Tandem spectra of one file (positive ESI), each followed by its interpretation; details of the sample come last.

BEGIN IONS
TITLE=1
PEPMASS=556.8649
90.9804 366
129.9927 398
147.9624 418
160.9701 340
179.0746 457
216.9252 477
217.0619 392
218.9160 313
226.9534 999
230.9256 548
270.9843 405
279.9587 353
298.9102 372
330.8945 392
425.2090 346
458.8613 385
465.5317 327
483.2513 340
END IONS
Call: Likely inorganic or metal-containing ion. RT 725 s.

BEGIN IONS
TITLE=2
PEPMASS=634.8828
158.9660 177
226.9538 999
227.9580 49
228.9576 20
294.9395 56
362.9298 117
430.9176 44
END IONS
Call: Likely inorganic or metal-containing ion. RT 791 s.

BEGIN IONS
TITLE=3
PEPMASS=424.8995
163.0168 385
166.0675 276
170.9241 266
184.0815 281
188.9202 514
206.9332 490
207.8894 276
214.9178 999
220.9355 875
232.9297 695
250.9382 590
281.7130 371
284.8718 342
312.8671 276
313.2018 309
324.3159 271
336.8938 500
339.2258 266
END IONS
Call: Likely inorganic or metal-containing ion. RT 796 s.

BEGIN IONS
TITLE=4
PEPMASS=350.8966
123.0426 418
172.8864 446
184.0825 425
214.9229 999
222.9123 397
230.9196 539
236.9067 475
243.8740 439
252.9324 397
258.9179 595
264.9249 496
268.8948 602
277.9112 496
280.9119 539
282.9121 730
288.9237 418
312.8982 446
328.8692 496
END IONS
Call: Likely inorganic or metal-containing ion. RT 797 s.

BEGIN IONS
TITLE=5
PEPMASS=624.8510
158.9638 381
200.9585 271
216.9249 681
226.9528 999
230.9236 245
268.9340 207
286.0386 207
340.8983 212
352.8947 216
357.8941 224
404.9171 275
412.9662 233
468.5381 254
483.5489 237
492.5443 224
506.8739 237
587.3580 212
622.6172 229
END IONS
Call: Likely inorganic or metal-containing ion. RT 765 s.

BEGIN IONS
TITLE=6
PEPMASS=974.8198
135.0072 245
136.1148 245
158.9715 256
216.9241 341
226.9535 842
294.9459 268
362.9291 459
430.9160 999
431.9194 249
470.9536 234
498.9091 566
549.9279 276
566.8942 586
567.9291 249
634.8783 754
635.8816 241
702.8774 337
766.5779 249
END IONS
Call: Best ion formula, uncertain: C63H108NO6+. This scan alone may not settle the call. Some main peaks are unassigned, so the spectrum may be mixed. RT 760 s.

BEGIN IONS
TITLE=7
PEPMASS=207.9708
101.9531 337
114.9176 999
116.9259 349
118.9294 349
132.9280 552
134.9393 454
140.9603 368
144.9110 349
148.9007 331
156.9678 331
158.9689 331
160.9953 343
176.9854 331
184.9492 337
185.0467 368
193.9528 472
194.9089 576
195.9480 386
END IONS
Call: Likely inorganic or metal-containing ion. RT 803 s.

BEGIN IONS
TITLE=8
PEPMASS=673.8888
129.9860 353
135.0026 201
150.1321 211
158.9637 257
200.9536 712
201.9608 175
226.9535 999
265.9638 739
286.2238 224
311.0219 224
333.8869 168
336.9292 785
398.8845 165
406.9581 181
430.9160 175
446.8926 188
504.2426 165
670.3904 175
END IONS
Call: Likely inorganic or metal-containing ion. RT 766 s.

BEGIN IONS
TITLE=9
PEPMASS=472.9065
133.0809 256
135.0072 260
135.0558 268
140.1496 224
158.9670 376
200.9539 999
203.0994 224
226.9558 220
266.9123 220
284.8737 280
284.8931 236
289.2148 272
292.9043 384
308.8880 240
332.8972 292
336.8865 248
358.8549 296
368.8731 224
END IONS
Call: Likely inorganic or metal-containing ion. RT 795 s.

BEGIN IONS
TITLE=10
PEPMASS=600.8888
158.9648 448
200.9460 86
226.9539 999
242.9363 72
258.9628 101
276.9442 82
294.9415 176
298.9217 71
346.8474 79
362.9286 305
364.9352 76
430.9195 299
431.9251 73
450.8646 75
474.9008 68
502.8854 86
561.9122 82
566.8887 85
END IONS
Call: Likely inorganic or metal-containing ion. RT 788 s.

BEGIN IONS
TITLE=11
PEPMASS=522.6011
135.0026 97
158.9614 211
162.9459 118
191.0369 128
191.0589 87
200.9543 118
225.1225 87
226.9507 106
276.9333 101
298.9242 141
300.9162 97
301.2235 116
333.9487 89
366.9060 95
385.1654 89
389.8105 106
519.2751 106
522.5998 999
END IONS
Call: Best ion formula, uncertain: C36H76N+. Some main peaks are unassigned, so the spectrum may be mixed. RT 781 s.

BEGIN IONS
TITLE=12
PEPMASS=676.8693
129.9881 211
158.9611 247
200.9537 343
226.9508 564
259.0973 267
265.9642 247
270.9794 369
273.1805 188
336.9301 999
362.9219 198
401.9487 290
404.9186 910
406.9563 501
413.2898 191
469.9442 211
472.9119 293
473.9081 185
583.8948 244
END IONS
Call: Likely inorganic or metal-containing ion. RT 767 s.

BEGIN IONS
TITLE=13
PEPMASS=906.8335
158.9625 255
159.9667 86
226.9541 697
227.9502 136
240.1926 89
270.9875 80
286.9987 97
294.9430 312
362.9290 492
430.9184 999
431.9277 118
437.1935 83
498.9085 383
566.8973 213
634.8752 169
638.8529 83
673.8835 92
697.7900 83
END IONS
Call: Probably not a sample metabolite as such: salt cluster ion, C13H13O26Na14+. This scan alone may not settle the call. RT 760 s.

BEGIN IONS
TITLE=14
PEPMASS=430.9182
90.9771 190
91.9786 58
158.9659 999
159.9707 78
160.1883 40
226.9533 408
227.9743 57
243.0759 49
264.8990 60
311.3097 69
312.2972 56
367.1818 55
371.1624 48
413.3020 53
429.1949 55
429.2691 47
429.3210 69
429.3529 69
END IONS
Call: Likely inorganic or metal-containing ion. RT 778 s.

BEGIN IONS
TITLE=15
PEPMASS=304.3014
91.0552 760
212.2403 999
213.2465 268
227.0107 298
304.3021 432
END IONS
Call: Ion formula C21H38N+; adduct and structure open. RT 743 s.

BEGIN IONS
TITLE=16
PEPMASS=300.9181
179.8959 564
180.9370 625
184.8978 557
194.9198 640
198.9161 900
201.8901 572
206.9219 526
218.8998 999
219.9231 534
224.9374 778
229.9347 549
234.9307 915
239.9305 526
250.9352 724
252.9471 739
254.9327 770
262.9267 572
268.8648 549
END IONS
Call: Likely inorganic or metal-containing ion. RT 801 s.

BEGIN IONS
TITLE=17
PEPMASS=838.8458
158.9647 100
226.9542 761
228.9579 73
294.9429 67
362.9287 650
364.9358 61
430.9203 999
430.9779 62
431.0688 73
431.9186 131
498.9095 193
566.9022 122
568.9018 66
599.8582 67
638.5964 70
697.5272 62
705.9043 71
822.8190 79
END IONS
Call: Probably not a sample metabolite as such: salt cluster ion, C12H12O24Na13+. This scan alone may not settle the call. RT 768 s.

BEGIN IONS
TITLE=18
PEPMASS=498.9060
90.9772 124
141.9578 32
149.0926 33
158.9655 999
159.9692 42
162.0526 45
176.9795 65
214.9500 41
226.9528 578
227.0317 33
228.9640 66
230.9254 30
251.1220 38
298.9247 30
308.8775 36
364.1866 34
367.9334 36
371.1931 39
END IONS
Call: Likely inorganic or metal-containing ion. RT 785 s.

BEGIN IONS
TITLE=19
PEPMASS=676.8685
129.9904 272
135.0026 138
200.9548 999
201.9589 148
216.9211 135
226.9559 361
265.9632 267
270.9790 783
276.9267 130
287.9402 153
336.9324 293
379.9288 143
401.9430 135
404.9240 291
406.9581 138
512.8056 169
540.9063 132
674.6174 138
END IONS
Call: Likely inorganic or metal-containing ion. RT 734 s.

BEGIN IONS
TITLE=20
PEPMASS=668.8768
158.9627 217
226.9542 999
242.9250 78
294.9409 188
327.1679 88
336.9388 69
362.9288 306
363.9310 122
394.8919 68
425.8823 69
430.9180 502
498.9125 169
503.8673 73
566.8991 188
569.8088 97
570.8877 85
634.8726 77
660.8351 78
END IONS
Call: Likely inorganic or metal-containing ion. RT 793 s.

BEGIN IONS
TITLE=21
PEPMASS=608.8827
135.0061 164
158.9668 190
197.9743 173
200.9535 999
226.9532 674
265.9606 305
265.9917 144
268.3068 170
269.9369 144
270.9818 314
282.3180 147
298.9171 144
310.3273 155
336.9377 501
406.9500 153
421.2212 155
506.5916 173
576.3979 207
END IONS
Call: Likely inorganic or metal-containing ion. RT 752 s.

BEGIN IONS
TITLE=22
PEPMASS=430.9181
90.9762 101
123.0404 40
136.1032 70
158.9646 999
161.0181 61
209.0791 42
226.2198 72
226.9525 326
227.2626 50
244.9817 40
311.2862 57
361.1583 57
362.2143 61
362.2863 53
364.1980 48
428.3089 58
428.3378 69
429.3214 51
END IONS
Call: Likely inorganic or metal-containing ion. RT 744 s.

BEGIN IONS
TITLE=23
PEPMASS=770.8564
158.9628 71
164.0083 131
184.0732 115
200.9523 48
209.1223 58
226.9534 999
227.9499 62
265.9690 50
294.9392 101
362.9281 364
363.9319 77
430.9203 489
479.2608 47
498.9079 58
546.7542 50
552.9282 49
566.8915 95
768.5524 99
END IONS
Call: Probably not a sample metabolite as such: salt cluster ion, C11H7O18F6Na10+. This scan alone may not settle the call. RT 782 s.

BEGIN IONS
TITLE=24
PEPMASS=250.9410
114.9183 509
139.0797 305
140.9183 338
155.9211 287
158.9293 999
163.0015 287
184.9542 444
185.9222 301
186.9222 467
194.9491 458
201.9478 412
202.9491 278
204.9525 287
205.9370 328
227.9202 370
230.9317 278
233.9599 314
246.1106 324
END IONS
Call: Likely inorganic or metal-containing ion. RT 800 s.

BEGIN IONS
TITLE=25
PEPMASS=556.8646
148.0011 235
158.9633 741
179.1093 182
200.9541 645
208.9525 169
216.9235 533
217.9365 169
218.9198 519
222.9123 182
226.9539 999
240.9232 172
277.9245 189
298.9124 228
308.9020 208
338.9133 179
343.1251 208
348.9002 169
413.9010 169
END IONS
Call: Likely inorganic or metal-containing ion. RT 785 s.

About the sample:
Source: Homo sapiens
Mass spectrometer: maXis
Study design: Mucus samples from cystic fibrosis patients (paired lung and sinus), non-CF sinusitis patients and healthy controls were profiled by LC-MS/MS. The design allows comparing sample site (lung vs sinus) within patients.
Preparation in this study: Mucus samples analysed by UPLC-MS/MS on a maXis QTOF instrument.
Material: sinus mucus
Project: CF sinusitis samples
MassIVE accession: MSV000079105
